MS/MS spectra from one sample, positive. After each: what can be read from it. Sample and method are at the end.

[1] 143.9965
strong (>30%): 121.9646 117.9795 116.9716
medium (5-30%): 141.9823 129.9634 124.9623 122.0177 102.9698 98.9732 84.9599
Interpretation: Likely inorganic or metal-containing ion. Confidence 0.80. Elutes at 617 s.

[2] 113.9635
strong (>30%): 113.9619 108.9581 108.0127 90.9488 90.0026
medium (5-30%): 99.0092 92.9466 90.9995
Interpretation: Likely inorganic or metal-containing ion. Confidence 0.80. Elutes at 618 s.

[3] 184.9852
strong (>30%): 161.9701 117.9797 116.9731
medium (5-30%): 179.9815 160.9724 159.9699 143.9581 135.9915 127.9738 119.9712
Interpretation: Likely inorganic or metal-containing ion. Confidence 0.80. Elutes at 618 s.

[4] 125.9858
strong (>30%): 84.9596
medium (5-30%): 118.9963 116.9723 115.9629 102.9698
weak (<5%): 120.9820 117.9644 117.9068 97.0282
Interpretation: Likely inorganic or metal-containing ion. Confidence 0.80. Elutes at 619 s.

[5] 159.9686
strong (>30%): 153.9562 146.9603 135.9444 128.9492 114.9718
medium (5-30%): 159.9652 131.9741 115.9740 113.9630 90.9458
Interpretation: Likely inorganic or metal-containing ion. Confidence 0.80. Elutes at 620 s.

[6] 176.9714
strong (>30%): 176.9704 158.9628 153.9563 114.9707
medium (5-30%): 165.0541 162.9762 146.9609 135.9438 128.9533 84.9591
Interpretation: Likely inorganic or metal-containing ion. Confidence 0.80. Elutes at 620 s.

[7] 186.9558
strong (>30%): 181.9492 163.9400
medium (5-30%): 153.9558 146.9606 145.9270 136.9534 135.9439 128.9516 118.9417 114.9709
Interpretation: Likely inorganic or metal-containing ion. Confidence 0.80. Elutes at 621 s.

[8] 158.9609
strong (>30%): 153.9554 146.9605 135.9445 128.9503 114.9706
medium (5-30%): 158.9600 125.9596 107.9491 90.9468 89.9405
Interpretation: Likely inorganic or metal-containing ion. Confidence 0.80. Elutes at 621 s.

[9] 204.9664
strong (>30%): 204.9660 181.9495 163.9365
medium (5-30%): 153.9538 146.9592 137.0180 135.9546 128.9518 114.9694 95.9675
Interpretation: Likely inorganic or metal-containing ion. Confidence 0.65. Elutes at 622 s.

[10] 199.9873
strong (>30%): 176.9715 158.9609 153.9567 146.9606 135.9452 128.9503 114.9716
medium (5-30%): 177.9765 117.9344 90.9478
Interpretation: Likely inorganic or metal-containing ion. Confidence 0.80. Elutes at 623 s.

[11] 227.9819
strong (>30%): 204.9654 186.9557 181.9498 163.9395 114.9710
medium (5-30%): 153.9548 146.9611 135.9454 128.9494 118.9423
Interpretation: Likely inorganic or metal-containing ion. Confidence 0.80. Elutes at 625 s.

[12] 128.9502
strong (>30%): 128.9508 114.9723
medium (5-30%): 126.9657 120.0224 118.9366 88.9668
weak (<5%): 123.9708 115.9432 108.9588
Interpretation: Probably not a sample metabolite as such: iron adduct ion, FeC2H3NO2+. Confidence 0.96. Elutes at 626 s.

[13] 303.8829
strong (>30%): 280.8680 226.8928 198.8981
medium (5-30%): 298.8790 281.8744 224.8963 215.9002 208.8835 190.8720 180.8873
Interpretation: Likely inorganic or metal-containing ion. Confidence 0.80. Elutes at 626 s.

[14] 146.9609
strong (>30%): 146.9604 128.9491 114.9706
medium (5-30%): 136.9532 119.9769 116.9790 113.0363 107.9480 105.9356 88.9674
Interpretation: Probably not a sample metabolite as such: iron adduct ion, FeC2H5NO3+. Confidence 0.92. Elutes at 627 s.

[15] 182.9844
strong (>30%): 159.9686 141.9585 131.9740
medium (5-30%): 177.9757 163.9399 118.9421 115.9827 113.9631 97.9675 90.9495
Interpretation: Likely inorganic or metal-containing ion. Confidence 0.80. Elutes at 628 s.

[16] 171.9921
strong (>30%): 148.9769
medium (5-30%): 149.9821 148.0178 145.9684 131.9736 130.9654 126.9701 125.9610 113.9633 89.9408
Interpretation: Likely inorganic or metal-containing ion. Confidence 0.65. Elutes at 634 s.

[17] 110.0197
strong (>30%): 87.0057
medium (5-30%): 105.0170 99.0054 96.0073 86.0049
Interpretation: Probably not a sample metabolite as such: magnesium adduct ion, MgC2H4N3O+. This scan alone may not settle the call. Confidence 0.90. Elutes at 635 s.

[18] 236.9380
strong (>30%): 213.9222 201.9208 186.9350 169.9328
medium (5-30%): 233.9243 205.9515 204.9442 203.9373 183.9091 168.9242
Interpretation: Likely inorganic or metal-containing ion. Confidence 0.80. Elutes at 637 s.

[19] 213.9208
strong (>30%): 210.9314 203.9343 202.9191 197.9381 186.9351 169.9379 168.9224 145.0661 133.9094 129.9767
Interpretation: Likely inorganic or metal-containing ion. Confidence 0.65. Elutes at 637 s.

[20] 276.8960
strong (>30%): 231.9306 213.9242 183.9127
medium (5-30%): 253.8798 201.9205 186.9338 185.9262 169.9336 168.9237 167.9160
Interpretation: Likely inorganic or metal-containing ion. Confidence 0.65. Elutes at 641 s.

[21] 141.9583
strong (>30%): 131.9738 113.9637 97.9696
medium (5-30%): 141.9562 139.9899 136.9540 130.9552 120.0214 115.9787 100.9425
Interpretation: Likely inorganic or metal-containing ion. Confidence 0.80. Elutes at 649 s.

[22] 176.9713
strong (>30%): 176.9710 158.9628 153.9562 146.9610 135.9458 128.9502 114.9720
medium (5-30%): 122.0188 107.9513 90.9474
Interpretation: Likely inorganic or metal-containing ion. Confidence 0.80. Elutes at 649 s.

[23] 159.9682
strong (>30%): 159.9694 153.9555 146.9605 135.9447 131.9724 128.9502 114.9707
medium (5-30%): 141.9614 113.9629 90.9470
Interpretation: Likely inorganic or metal-containing ion. Confidence 0.80. Elutes at 651 s.

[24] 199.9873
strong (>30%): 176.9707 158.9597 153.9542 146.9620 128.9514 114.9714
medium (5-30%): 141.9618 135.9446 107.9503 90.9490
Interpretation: Likely inorganic or metal-containing ion. Confidence 0.80. Elutes at 655 s.

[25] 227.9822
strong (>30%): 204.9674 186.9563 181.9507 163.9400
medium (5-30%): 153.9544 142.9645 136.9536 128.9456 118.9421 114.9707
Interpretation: Likely inorganic or metal-containing ion. Confidence 0.80. Elutes at 659 s.

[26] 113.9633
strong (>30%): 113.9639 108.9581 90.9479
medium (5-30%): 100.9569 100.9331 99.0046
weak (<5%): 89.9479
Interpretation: Likely inorganic or metal-containing ion. Confidence 0.80. Elutes at 659 s.

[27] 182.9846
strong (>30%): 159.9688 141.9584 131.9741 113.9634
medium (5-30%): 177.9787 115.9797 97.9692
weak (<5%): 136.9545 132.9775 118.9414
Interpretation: Likely inorganic or metal-containing ion. Confidence 0.80. Elutes at 663 s.

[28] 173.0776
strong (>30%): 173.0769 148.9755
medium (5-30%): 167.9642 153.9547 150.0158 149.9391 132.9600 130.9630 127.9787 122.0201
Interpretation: Likely inorganic or metal-containing ion. This scan alone may not settle the call. Confidence 0.74. Elutes at 664 s.

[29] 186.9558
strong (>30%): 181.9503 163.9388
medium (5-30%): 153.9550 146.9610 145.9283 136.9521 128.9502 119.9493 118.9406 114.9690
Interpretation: Likely inorganic or metal-containing ion. Confidence 0.80. Elutes at 666 s.

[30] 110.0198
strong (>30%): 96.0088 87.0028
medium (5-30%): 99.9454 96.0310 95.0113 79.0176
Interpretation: Probably not a sample metabolite as such: magnesium adduct ion, MgC2H4N3O+. This scan alone may not settle the call. Confidence 0.90. Elutes at 673 s.

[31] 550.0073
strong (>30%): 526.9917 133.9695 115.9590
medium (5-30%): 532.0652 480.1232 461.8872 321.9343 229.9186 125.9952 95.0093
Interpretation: Likely inorganic or metal-containing ion. Confidence 0.65. Elutes at 674 s.

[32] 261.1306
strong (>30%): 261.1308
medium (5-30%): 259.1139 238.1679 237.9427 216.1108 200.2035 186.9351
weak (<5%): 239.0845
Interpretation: Tentative composition C10H22NaO6+. This ion alone may not settle the call. Elutes at 682 s.

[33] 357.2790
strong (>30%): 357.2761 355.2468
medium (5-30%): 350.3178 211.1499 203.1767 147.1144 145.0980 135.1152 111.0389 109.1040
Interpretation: The ion is C24H37O2+. This scan alone may not settle the call. Much of the strong signal is not assigned to this ion. Elutes at 702 s.

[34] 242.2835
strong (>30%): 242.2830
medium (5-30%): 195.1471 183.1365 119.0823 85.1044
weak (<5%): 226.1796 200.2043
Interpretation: Tentative composition C16H36N+. Elutes at 705 s.

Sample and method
Species: Homo sapiens
Acquired on: maXis
Material: feces (swab extract)
Method: RP C18 LC-MS/MS positive, maXis qTOF
Extract: 90% ethanol
Title: AMG 500 antibiotics 09222016
Tags: Fecal, American Gut, antibiotic
MassIVE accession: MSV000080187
